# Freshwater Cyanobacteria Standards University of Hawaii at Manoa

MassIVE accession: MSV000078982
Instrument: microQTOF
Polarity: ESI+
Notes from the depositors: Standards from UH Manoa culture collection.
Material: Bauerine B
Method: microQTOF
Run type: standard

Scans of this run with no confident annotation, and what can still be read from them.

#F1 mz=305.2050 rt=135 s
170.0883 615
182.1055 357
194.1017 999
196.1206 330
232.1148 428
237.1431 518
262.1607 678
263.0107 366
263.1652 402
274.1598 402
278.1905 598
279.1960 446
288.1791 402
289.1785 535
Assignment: Precursor loses NH3 to 288.1791, C5H8 to 237.1431. No formula scored well. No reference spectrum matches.

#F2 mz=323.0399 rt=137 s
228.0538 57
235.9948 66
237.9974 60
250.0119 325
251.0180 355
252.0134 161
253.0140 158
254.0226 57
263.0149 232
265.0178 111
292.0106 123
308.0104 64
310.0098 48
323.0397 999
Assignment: No formula scored well. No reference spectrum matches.

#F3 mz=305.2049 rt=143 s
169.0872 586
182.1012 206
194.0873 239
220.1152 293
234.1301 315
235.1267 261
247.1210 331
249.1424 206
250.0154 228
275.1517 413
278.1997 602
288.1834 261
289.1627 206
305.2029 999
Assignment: Precursor loses C4H8 to 249.1424. No formula scored well. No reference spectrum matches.

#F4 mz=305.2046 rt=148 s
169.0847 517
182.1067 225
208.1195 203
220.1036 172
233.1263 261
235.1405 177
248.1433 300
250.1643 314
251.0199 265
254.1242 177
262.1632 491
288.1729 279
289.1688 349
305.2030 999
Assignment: No formula scored well. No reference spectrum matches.

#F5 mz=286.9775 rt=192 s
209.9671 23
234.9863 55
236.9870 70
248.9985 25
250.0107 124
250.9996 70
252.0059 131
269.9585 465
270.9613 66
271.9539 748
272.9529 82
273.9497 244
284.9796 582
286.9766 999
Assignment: Likely inorganic or metal-containing ion. Confidence 0.80.

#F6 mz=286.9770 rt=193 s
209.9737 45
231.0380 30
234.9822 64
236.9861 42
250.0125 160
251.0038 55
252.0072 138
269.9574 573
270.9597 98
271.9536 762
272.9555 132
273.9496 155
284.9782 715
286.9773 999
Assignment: Likely inorganic or metal-containing ion. Confidence 0.80.

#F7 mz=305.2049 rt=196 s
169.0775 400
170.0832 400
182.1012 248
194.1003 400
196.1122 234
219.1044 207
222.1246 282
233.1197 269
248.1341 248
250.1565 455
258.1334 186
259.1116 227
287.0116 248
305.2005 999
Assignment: No formula scored well. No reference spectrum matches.

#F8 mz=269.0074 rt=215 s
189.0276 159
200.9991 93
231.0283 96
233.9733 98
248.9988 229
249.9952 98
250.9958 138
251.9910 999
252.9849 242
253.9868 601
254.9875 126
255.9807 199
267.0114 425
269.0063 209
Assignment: Precursor loses H2O to 250.9958, HF to 248.9988. No formula scored well. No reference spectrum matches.

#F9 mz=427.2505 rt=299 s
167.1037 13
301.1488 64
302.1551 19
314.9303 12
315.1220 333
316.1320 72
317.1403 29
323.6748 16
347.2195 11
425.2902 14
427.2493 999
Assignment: Best ion formula, uncertain: C24H36NaO5+. A better scan would help confirm this. Confidence 0.73.
Peak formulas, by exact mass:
427.2493 C24H36NaO5+ precursor
315.1220 C16H20NaO5+ (loss of C8H16)

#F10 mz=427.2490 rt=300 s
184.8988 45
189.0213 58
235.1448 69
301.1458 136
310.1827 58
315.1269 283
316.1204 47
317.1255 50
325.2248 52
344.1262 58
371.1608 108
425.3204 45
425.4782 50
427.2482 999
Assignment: Best ion formula, uncertain: C24H36NaO5+. A better scan would help confirm this.

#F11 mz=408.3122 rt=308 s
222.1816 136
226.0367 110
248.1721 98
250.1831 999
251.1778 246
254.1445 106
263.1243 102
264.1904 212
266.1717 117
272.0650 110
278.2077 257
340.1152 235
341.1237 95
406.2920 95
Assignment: Best ion formula, uncertain: C24H42NO4+. A better scan would help confirm this. Some main peaks are unassigned, so the spectrum may be mixed.

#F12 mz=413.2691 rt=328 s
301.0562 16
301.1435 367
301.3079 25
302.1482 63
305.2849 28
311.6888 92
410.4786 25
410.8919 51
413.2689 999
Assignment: Best ion formula, uncertain: C26H37O4+. Class: Benzene and substituted derivatives. Confidence 0.66.
Peak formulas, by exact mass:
413.2689 C26H37O4+ precursor
301.1435 C18H21O4+ (loss of C8H16)

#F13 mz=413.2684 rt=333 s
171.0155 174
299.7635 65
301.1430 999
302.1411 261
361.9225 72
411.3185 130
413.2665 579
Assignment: Tentatively Dioctyl Phthalate, CCCCCCCCOC(=O)c1ccccc1C(=O)OCCCCCCCC or a related isomer (C24H38O4, [M+Na]+). Class: Benzene and substituted derivatives. Confidence 0.52.
Peak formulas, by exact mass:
413.2665 C24H38NaO4+ precursor
301.1430 C16H22NaO4+ (loss of C8H16)
Candidates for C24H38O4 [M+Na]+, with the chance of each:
Dioctyl Phthalate, CCCCCCCCOC(=O)c1ccccc1C(=O)OCCCCCCCC 0.52
something else 0.48
